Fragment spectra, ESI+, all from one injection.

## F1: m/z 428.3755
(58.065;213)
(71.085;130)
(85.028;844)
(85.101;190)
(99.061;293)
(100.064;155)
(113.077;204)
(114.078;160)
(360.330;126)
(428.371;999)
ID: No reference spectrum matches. No formula scored well. RT = 16.7 min

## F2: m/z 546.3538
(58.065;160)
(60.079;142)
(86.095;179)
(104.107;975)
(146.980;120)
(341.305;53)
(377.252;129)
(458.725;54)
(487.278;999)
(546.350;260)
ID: A weak lead: LPC 18:0, C26H54NO7P, [M+Na]+. RT = 16.9 min.
Peaks: 58.065: C3H8N+ | 86.095: C5H12N+ | 104.107: C5H14NO+ | 341.305: C21H41O3+ | 487.278: C23H45NaO7P+ | 546.350: C26H54NNaO7P+ (precursor)

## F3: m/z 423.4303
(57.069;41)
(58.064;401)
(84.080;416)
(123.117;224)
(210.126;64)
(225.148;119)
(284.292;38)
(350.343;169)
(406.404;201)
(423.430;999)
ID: Likely N-(2,2,6,6-tetramethylpiperidin-4-yl)octadecanamide, CCCCCCCCCCCCCCCCCC(=O)NC1CC(C)(C)NC(C)(C)C1 or a close isomer (C27H54N2O, [M+H]+). Class: Fatty Acyls. RT = 16.7 min.
Ranked candidates for C27H54N2O [M+H]+: N-(2,2,6,6-tetramethylpiperidin-4-yl)octadecanamide, CCCCCCCCCCCCCCCCCC(=O)NC1CC(C)(C)NC(C)(C)C1 (0.73) | something else (0.27)
Peaks: 57.069: C4H9+ | 58.064: C3H8N+ | 84.080: C5H10N+ | 123.117: C9H15+ | 284.292: C18H38NO+ | 406.404: C27H52NO+ | 423.430: C27H55N2O+ (precursor)

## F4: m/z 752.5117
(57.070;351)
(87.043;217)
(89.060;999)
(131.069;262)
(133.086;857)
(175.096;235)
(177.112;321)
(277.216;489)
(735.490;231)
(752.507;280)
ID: Tentatively CC(C)(C)CC(C)(C)c1ccc(OCCOCCOCCOCCOCCOCCOCCOCCOCCOCCOCCOCCO)cc1 (C38H70O13, [M+NH4]+). RT = 16.6 min.
Ranked candidates for C38H70O13 [M+NH4]+: CC(C)(C)CC(C)(C)c1ccc(OCCOCCOCCOCCOCCOCCOCCOCCOCCOCCOCCOCCO)cc1 (0.55) | CCCCCCCCc1ccc(OCCOCCOCCOCCOCCOCCOCCOCCOCCOCCOCCOCCO)cc1 (0.08) | something else (0.37)
Peaks: 57.070: C4H9+ | 87.043: C4H7O2+ | 89.060: C4H9O2+ | 131.069: C6H11O3+ | 133.086: C6H13O3+ | 175.096: C8H15O4+ | 177.112: C8H17O4+ | 277.216: C18H29O2+ | 735.490: C38H71O13+ | 752.507: C38H74NO13+ (precursor)

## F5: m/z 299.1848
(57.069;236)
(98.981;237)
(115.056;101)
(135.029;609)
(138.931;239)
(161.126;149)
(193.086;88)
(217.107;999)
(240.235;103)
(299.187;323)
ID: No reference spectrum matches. Ranked ion formulas (unconfirmed): C16H27O5+ 0.29. RT = 16.6 min

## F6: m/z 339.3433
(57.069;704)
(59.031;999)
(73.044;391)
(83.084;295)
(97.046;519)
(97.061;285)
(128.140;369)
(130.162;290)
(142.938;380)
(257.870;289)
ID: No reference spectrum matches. No formula scored well. RT = 16.8 min

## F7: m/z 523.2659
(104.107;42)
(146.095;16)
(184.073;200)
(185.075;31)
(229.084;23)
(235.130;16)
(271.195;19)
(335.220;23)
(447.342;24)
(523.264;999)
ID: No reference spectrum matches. No formula scored well. RT = 17.0 min

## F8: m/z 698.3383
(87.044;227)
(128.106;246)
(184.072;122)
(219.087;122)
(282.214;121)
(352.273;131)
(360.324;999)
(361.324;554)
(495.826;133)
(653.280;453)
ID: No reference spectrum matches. No formula scored well. Neutral losses: C2H7N to 653.280. RT = 16.9 min

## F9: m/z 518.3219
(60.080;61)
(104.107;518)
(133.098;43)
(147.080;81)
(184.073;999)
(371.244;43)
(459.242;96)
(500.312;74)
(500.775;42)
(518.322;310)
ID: A weak lead: LPC 18:3, C26H48NO7P, [M+H]+. This scan alone may not settle the call. RT = 16.9 min.
Peaks: 60.080: C3H10N+ | 104.107: C5H14NO+ | 147.080: C10H11O+ | 184.073: C5H15NO4P+ | 500.312: C26H47NO6P+ | 518.322: C26H49NO7P+ (precursor)

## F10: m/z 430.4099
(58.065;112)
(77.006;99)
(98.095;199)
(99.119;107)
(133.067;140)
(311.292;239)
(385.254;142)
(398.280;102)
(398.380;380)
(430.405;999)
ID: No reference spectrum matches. No formula scored well. RT = 16.9 min

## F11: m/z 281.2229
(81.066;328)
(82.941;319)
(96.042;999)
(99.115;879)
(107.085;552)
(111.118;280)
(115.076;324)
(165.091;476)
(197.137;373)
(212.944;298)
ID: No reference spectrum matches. No formula scored well. RT = 16.6 min

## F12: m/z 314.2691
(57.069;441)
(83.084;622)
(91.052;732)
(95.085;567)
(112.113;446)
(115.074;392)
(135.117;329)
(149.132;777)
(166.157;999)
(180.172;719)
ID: Ion formula C18H36NO3+; adduct and structure open. RT = 16.9 min

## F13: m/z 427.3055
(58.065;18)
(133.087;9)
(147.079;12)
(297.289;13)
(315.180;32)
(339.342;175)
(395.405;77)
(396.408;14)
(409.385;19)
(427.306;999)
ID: Tentative composition C24H43O6+. Another ion of the same compound would help confirm this. RT = 16.5 min

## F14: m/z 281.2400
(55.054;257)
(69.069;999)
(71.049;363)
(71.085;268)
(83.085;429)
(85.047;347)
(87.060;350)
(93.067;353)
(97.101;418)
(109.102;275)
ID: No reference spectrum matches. No formula scored well. RT = 16.8 min

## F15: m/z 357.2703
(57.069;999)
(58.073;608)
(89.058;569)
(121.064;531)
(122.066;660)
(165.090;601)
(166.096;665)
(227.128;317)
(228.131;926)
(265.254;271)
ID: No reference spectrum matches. No formula scored well. RT = 16.5 min

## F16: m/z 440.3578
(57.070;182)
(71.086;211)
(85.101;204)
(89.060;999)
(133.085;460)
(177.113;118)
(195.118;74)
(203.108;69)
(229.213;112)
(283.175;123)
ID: Tentatively CCCCCCCCCCOCCOCCOCCOCCOCCOCCO or a related isomer (C22H46O7, [M+NH4]+). Class: Organooxygen compounds. RT = 16.5 min.
Ranked candidates for C22H46O7 [M+NH4]+: CCCCCCCCCCOCCOCCOCCOCCOCCOCCO (0.61) | CC(C)CCCCCCCOCCOCCOCCOCCOCCOCCO (0.06) | something else (0.33)
Peaks: 57.070: C4H9+ | 71.086: C5H11+ | 85.101: C6H13+ | 89.060: C4H9O2+ | 133.085: C6H13O3+ | 177.113: C11H15NO+• | 283.175: C12H27O7+

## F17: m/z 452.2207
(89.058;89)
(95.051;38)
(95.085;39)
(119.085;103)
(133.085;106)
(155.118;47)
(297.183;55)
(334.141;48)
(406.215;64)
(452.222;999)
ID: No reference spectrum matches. No formula scored well. Neutral losses: CH2O2 to 406.215. RT = 16.9 min

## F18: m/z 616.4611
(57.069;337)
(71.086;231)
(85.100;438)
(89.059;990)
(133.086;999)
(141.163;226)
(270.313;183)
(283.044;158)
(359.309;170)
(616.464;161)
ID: Likely CCCCCCCCCCOCCOCCOCCOCCOCCOCCOCCOCCOCCOCCO or a close isomer (C30H62O11, [M+NH4]+). Class: Organooxygen compounds. RT = 16.7 min.
Ranked candidates for C30H62O11 [M+NH4]+: CCCCCCCCCCOCCOCCOCCOCCOCCOCCOCCOCCOCCOCCO (0.74) | CCCCCCC(CCC)OCCOCCOCCOCCOCCOCCOCCOCCOCCOCCO (0.04) | CCCCCCCCCCC(O)COCCOCCOCCOCCOCCOCCOCCOCCOCCO (0.03) | something else (0.19)
Peaks: 57.069: C4H9+ | 71.086: C5H11+ | 89.059: C4H9O2+ | 133.086: C6H13O3+ | 141.163: C10H21+ | 270.313: C18H40N+ | 616.464: C30H66NO11+ (precursor)

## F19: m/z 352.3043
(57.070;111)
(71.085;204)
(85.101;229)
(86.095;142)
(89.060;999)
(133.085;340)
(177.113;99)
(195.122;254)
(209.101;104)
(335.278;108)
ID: Tentatively 2-[2-[2-(2-decoxyethoxy)ethoxy]ethoxy]ethanol, CCCCCCCCCCOCCOCCOCCOCCO or a related isomer (C18H38O5, [M+NH4]+). Class: Organooxygen compounds. RT = 16.5 min.
Ranked candidates for C18H38O5 [M+NH4]+: 2-[2-[2-(2-decoxyethoxy)ethoxy]ethoxy]ethanol, CCCCCCCCCCOCCOCCOCCOCCO (0.55) | 2-[2-[2-[2-(8-methylnonoxy)ethoxy]ethoxy]ethoxy]ethanol, CC(C)CCCCCCCOCCOCCOCCOCCO (0.08) | something else (0.37)
Peaks: 57.070: C4H9+ | 71.085: C5H11+ | 85.101: C6H13+ | 195.122: C8H19O5+ | 335.278: C18H39O5+

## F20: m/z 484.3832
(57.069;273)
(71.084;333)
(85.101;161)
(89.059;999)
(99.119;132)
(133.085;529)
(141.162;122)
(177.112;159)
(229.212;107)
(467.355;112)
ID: Tentatively CCCCCCCCCCOCCOCCOCCOCCOCCOCCOCCO or a related isomer (C24H50O8, [M+NH4]+). Class: Organooxygen compounds. RT = 16.6 min.
Ranked candidates for C24H50O8 [M+NH4]+: CCCCCCCCCCOCCOCCOCCOCCOCCOCCOCCO (0.66) | something else (0.34)
Peaks: 57.069: C4H9+ | 85.101: C6H13+ | 89.059: C4H9O2+ | 133.085: C6H13O3+ | 177.112: C8H17O4+ | 467.355: C24H51O8+

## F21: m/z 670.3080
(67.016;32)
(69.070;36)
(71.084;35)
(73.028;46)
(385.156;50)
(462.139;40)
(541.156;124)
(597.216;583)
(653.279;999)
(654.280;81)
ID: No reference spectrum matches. Ranked ion formulas (unconfirmed): C36H45N3NaO8+ 0.18; C36H43F3N3O6+ 0.11. Neutral losses: NH3 to 653.279. RT = 16.8 min

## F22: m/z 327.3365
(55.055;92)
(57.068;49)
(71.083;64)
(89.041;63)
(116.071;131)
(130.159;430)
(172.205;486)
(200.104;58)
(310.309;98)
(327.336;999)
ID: Tentative composition C20H43N2O+. RT = 16.6 min.
Peaks: 55.055: C4H7+ | 130.159: C8H20N+ | 172.205: C11H26N+ | 310.309: C20H40NO+ | 327.336: C20H43N2O+ (precursor)

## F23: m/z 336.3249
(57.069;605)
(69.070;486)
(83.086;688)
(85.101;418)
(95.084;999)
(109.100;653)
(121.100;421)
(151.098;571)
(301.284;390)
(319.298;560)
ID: Tentative composition C22H42NO+. RT = 16.8 min

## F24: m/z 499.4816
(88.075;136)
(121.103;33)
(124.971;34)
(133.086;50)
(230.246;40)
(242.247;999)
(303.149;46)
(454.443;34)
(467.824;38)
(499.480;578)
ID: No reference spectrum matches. Ranked ion formulas (unconfirmed): C30H63N2O3+ 0.63. Under C30H63N2O3+: fragment formulas: 242.247 C15H32NO+, 230.246 C14H32NO+, 88.075 C4H10NO+. RT = 16.9 min

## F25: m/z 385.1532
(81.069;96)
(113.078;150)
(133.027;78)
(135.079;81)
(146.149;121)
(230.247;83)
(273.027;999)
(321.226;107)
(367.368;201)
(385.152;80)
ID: Tentatively 2-Ethylhexyl diphenyl phosphate, CCCCC(CC)COP(=O)(Oc1ccccc1)Oc1ccccc1 (C20H27O4P, [M+Na]+). RT = 17.0 min.
Ranked candidates for C20H27O4P [M+Na]+: 2-Ethylhexyl diphenyl phosphate, CCCCC(CC)COP(=O)(Oc1ccccc1)Oc1ccccc1 (0.56) | something else (0.44)
Peaks: 81.069: C6H9+ | 135.079: C9H11O+ | 273.027: C12H11NaO4P+ | 385.152: C20H27NaO4P+ (precursor)

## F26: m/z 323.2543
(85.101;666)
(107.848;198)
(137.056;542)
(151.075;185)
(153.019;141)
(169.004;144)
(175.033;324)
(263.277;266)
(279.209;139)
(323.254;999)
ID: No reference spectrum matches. No formula scored well. RT = 17.0 min

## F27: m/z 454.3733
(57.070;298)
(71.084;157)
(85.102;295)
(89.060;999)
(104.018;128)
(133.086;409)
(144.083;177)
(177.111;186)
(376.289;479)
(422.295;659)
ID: Ion C23H52NO7+, likely [M+NH4]+ of C23H48O7; structure open. RT = 17.1 min.
Ranked candidates for C23H48O7 [M+NH4]+: CCCCCCCCCCCOCCOCCOCCOCCOCCOCCO (0.39) | CCCCCCCCCCCCOCC(O)COCCOCCOCCOCCO (0.09) | CCCCCCOCCOCCOCCOCCOCCOCCOCCCCC (0.04) | CCCCCCCOCCOCCOCCOCCOCCOCCOCCCC (0.04) | something else (0.44)
Peaks: 57.070: C4H9+ | 85.102: C6H13+ | 89.060: C4H9O2+ | 133.086: C6H13O3+ | 177.111: C8H17O4+

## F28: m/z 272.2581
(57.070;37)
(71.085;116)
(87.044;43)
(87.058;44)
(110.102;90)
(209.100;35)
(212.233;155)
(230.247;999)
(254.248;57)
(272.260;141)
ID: Tentatively N-dodecyl-N-(2-hydroxyethyl)acetamide, CCCCCCCCCCCCN(CCO)C(C)=O or a related isomer (C16H33NO2, [M+H]+). Class: Carboxylic acids and derivatives. RT = 16.7 min.
Ranked candidates for C16H33NO2 [M+H]+: N-dodecyl-N-(2-hydroxyethyl)acetamide, CCCCCCCCCCCCN(CCO)C(C)=O (0.66) | something else (0.34)
Peaks: 71.085: C5H11+ | 87.044: C4H7O2+ | 230.247: C14H32NO+ | 254.248: C16H32NO+ | 272.260: C16H34NO2+ (precursor)

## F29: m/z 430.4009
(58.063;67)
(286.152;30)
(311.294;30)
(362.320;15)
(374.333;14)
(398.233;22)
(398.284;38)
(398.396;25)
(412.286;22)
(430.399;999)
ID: Tentative composition C27H53NNaO+. Another ion of the same compound would help confirm this. RT = 16.8 min

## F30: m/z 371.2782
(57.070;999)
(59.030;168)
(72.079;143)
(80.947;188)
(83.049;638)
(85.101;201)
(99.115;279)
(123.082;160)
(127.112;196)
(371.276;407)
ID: Tentative composition C21H39O5+. RT = 16.7 min.
Peaks: 57.070: C4H9+ | 83.049: C5H7O+ | 85.101: C6H13+ | 127.112: C8H15O+ | 371.276: C21H39O5+ (precursor)

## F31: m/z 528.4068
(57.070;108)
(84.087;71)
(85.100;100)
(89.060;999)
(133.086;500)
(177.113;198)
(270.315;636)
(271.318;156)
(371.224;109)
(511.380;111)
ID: Tentative composition C26H58NO9+. This scan alone may not settle the call. RT = 16.6 min.
Peaks: 57.070: C4H9+ | 85.100: C6H13+ | 89.060: C4H9O2+ | 133.086: C6H13O3+ | 177.113: C8H17O4+ | 270.315: C18H40N+ | 371.224: C16H35O9+ | 511.380: C26H55O9+

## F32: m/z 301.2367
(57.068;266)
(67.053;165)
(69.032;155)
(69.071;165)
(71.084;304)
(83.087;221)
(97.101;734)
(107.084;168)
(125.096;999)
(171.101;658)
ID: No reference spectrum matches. Ranked ion formulas (unconfirmed): C17H33O4+ 0.45. RT = 16.8 min

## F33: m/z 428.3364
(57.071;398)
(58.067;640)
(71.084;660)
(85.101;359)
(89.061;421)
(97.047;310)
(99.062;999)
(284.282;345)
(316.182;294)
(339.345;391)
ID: Tentative composition C24H46NO5+. This scan alone may not settle the call. Much of the strong signal is not assigned to this ion. RT = 16.5 min

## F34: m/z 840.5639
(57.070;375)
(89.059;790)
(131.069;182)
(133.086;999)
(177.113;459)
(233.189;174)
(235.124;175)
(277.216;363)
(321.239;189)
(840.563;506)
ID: Tentative composition C42H82NO15+. RT = 16.7 min.
Ranked candidates for C42H78O15 [M+NH4]+: Triton X-100.14, CC(C)(C)CC(C)(C)c1ccc(OCCOCCOCCOCCOCCOCCOCCOCCOCCOCCOCCOCCOCCOCCO)cc1 (0.30) | CCCCCCCCc1ccc(OCCOCCOCCOCCOCCOCCOCCOCCOCCOCCOCCOCCOCCOCCO)cc1 (0.15) | something else (0.55)
Peaks: 57.070: C4H9+ | 89.059: C4H9O2+ | 131.069: C6H11O3+ | 133.086: C6H13O3+ | 233.189: C16H25O+ | 277.216: C18H29O2+ | 321.239: C20H33O3+ | 840.563: C42H82NO15+ (precursor)

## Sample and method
Organism or sample type: Mus musculus
Instrument: 6545 Q-TOF LC/MS
This injection: health: ARDS model; latitude and longitude as deposited: 40.00 N, 83.02 W; treatment: sham (no EV treatment); extract: chloroform-methanol-water (1:3:1); material: bronchoalveolar lavage fluid
Dataset: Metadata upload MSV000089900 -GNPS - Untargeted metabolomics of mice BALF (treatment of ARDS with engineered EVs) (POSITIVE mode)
Tags: BALF, Mouse, ARDS, Extracellular vesicles
